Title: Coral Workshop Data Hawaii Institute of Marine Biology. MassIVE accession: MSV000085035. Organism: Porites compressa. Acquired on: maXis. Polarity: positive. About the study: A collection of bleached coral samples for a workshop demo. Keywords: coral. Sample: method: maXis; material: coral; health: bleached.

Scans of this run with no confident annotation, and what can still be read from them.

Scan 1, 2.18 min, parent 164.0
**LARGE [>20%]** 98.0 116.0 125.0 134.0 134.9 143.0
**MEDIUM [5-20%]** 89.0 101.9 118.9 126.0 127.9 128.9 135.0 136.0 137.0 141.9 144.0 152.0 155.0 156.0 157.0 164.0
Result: Reads as inorganic or metal-containing ion.

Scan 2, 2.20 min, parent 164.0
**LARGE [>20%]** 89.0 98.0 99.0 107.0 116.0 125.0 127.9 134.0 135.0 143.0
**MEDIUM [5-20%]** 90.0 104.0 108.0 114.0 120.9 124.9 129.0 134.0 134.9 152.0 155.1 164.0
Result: Reads as inorganic or metal-containing ion.

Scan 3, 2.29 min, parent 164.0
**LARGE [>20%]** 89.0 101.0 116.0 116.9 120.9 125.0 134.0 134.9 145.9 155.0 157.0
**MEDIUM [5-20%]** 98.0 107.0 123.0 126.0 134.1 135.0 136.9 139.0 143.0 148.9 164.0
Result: Reads as inorganic or metal-containing ion.

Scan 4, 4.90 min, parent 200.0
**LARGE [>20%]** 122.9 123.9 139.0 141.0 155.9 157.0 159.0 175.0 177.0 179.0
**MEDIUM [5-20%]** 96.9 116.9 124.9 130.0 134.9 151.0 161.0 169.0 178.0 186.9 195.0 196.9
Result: Reads as inorganic or metal-containing ion.

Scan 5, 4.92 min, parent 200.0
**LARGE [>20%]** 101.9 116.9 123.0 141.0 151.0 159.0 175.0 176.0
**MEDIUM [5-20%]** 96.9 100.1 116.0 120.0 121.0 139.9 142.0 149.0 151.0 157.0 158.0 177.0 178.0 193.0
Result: Reads as inorganic or metal-containing ion.

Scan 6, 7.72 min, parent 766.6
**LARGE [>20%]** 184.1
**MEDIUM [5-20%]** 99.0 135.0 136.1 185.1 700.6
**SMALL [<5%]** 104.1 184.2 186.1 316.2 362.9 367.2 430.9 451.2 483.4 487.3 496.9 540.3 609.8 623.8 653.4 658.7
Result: Ion formula probably C43H81N3O6P+.

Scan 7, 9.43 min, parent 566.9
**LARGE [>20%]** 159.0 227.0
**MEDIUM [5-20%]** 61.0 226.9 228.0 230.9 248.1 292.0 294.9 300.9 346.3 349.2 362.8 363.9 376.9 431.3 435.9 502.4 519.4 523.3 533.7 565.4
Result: Reads as inorganic or metal-containing ion.

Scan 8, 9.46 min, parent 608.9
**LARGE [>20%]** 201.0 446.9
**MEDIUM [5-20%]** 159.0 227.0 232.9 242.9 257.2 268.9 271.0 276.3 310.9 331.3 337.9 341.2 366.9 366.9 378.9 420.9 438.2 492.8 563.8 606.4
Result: Reads as inorganic or metal-containing ion.

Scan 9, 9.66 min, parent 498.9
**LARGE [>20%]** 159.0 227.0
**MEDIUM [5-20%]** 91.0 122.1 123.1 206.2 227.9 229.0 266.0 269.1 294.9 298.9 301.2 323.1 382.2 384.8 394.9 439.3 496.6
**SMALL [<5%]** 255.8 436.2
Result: Reads as inorganic or metal-containing ion.

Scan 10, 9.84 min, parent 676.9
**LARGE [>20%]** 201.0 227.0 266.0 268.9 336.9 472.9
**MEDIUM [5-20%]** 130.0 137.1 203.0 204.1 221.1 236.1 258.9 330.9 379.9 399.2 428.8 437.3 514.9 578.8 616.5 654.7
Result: Reads as inorganic or metal-containing ion.

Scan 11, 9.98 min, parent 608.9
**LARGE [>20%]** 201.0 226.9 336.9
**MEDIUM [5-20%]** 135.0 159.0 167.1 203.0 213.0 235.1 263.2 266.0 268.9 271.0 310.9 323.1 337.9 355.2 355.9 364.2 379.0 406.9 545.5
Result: Reads as inorganic or metal-containing ion.

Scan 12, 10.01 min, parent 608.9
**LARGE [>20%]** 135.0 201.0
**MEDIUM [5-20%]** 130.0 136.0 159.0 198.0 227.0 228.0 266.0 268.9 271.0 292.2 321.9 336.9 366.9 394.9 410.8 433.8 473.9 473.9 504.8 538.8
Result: Reads as inorganic or metal-containing ion.

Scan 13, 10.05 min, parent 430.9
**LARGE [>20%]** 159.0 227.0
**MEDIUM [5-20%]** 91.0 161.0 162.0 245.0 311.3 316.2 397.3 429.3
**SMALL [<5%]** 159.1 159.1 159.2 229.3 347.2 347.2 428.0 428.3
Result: Reads as inorganic or metal-containing ion.

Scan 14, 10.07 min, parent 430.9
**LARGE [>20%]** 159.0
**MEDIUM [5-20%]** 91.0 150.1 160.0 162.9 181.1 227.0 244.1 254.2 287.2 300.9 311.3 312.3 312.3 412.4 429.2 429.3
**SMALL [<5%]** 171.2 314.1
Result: Reads as inorganic or metal-containing ion. This scan alone may not settle the call.

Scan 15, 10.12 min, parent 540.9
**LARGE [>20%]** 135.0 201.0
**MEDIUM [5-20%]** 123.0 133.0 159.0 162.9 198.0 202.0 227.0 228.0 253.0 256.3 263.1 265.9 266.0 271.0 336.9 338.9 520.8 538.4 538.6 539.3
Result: Reads as inorganic or metal-containing ion.

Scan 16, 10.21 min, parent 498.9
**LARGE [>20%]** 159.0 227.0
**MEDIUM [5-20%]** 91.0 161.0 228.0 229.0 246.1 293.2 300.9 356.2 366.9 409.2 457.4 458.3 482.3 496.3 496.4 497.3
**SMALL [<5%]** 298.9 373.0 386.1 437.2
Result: Reads as inorganic or metal-containing ion.

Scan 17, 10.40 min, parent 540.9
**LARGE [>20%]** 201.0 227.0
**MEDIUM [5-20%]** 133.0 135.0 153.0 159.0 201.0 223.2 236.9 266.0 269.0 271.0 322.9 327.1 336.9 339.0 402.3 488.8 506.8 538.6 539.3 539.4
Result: Reads as inorganic or metal-containing ion.

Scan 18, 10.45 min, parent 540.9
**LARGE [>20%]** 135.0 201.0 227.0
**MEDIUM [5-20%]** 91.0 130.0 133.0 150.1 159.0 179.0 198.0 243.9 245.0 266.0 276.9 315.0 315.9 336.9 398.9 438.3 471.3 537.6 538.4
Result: Reads as inorganic or metal-containing ion.

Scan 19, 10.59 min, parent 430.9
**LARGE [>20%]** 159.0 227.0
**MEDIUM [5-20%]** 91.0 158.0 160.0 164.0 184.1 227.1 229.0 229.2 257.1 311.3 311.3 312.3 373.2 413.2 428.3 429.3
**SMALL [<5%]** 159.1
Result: Reads as inorganic or metal-containing ion.

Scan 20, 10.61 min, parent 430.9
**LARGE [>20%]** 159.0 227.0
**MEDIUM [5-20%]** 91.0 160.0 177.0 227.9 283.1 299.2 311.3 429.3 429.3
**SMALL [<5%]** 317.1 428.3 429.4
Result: Reads as inorganic or metal-containing ion.

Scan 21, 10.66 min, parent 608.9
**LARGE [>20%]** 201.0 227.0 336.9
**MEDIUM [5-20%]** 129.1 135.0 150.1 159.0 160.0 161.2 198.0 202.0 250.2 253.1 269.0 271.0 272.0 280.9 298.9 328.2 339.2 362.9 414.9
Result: Reads as inorganic or metal-containing ion.

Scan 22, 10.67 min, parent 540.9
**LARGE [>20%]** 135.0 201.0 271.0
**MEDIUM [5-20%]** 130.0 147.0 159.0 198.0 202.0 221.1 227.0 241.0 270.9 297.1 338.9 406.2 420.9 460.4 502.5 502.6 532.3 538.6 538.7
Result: Reads as inorganic or metal-containing ion.
